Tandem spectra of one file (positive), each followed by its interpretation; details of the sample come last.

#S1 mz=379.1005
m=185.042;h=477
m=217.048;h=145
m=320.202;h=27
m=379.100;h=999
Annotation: C16H20NaO9+; most likely C16H20O9 as [M+Na]+. No structure assigned. Retention time: 114 s.
Fragment ions: 185.042 C6H10NaO5+ (C10H10O4 lost); 217.048 C10H10NaO4+ (C6H10O5 lost); 379.100 precursor
Structure candidates for C16H20O9 [M+Na]+, most likely first: Feruloyl Hexoside, COc1cc(C=CC(=O)OC2OC(CO)C(O)C(O)C2O)ccc1O, p=0.44; COc1cc(C=CC(=O)O)ccc1OC1OC(CO)C(O)C(O)C1O, p=0.12; Gentiopicroside, C=CC1C2=CCOC(=O)C2=COC1OC1OC(CO)C(O)C(O)C1O, p=0.09; none of these, p=0.35

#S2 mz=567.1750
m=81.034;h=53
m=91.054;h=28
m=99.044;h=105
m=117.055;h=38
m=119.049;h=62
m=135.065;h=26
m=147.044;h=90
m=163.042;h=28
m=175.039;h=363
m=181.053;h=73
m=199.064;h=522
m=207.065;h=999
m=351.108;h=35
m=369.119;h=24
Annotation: Ion formula probably C23H35O14S+. This ion alone may not settle the call. Retention time: 129 s.
Fragment ions: 81.034 C5H5O+; 99.044 C5H7O2+; 119.049 C8H7O+; 147.044 C9H7O2+; 175.039 C10H7O3+; 181.053 C6H13O4S+; 199.064 C6H15O5S+; 207.065 C11H11O4+

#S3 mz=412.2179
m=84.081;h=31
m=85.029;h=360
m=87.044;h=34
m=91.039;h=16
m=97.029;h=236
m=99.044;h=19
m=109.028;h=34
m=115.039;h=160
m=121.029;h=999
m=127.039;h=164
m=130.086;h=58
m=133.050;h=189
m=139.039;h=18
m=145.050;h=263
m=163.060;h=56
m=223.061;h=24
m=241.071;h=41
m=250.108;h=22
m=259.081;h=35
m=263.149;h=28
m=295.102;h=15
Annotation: Tentatively 3-Hexenylvicianoside, CCC=CCCOC1OC(COC2OCC(O)C(O)C2O)C(O)C(O)C1O or a related isomer (C17H30O10, [M+NH4]+). Retention time: 115 s.
Fragment ions: 85.029 C4H5O2+; 97.029 C5H5O2+; 115.039 C5H7O3+; 121.029 C7H5O2+; 127.039 C6H7O3+; 133.050 C5H9O4+; 145.050 C6H9O4+; 163.060 C6H11O5+

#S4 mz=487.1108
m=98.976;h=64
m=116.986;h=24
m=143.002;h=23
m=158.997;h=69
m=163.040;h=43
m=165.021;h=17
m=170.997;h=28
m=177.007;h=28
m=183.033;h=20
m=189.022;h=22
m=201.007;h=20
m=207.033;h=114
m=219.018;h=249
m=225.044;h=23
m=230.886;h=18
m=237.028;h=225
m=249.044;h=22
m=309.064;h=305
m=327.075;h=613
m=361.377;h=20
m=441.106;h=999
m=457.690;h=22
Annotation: Likely metal adduct ion. Retention time: 111 s.

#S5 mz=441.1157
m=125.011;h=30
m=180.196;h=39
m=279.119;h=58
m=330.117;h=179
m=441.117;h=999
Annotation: Ion formula probably C21H22NaO9+. This scan alone may not settle the call. Retention time: 111 s.

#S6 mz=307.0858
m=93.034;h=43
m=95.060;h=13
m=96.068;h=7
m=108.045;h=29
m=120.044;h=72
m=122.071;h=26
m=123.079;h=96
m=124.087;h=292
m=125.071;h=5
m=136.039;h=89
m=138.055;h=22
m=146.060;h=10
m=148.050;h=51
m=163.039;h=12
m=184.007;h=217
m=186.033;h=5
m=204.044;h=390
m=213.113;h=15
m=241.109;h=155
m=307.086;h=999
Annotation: [M+H]+ of C13H14N4O3S, probably Cc1cc(C)nc(NS(=O)(=O)c2ccc(NC=O)cc2)n1. Class: Benzene and substituted derivatives. Retention time: 119 s.
Fragment ions: 93.034 C6H5O+; 108.045 C6H6NO+ (C7H9N3O2S lost); 120.044 C7H6NO+ (piece *c1ccc(NC=O)cc1); 122.071 C6H8N3+ (piece *Nc1nc(C)cc(C)n1); 123.079 C6H9N3+•; 124.087 C6H10N3+ (piece *Nc1nc(C)cc(C)n1); 136.039 C7H6NO2+ (C6H9N3OS lost); 138.055 C7H8NO2+ (C6H7N3OS lost); 148.050 C7H6N3O+ (C6H9NO2S lost); 184.007 C7H6NO3S+ (piece *S(=O)(=O)c1ccc(NC=O)cc1); 204.044 C6H10N3O3S+ (C7H5N lost); 241.109 C13H13N4O+ (H2O2S lost); 307.086 precursor
Structure candidates for C13H14N4O3S [M+H]+, most likely first: Cc1cc(C)nc(NS(=O)(=O)c2ccc(NC=O)cc2)n1, p=0.73; none of these, p=0.27

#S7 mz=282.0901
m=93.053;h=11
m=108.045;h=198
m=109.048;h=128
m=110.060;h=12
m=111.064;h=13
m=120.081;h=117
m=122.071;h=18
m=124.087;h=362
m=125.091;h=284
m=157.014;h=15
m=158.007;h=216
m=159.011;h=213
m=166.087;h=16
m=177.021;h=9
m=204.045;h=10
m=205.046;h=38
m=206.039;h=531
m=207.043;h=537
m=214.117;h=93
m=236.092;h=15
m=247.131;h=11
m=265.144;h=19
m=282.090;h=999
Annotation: Small ions: 124.087 C6H10N3+, 120.081 C8H10N+, 108.045 C6H6NO+. Possible markers: 120.081 (phenylalanine immonium). Formula: undetermined. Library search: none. Retention time: 120 s.

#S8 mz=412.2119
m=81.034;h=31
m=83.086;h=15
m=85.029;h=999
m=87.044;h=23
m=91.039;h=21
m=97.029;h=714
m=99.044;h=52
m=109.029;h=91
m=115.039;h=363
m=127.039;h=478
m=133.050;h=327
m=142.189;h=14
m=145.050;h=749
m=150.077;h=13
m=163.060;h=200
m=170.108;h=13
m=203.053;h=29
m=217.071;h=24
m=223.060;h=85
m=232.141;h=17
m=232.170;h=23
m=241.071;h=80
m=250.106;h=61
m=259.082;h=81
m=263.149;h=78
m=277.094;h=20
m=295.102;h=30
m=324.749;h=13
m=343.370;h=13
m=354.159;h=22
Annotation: Tentative formulas, best first: C24H30NO5+ 0.64. Under C24H30NO5+: main product ions: 223.060 C11H11O5+, 163.060 C6H11O5+, 145.050 C6H9O4+, 133.050 C5H9O4+, 127.039 C6H7O3+, 115.039 C5H7O3+, 109.029 C6H5O2+, 99.044 C5H7O2+, 97.029 C5H5O2+, 85.029 C4H5O2+. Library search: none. Retention time: 114 s.

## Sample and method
Organism: Cucumis melo (melon)
Mass spectrometer: Q Exactive
Study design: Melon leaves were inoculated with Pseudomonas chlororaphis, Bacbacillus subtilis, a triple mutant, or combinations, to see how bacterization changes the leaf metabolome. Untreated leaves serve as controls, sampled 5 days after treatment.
This injection: treatment: Bacillus subtilis 3610 alone; material: leaves; time: 5 days
Dataset: bacterized leaves
Keywords: Leaves changes after bacterization
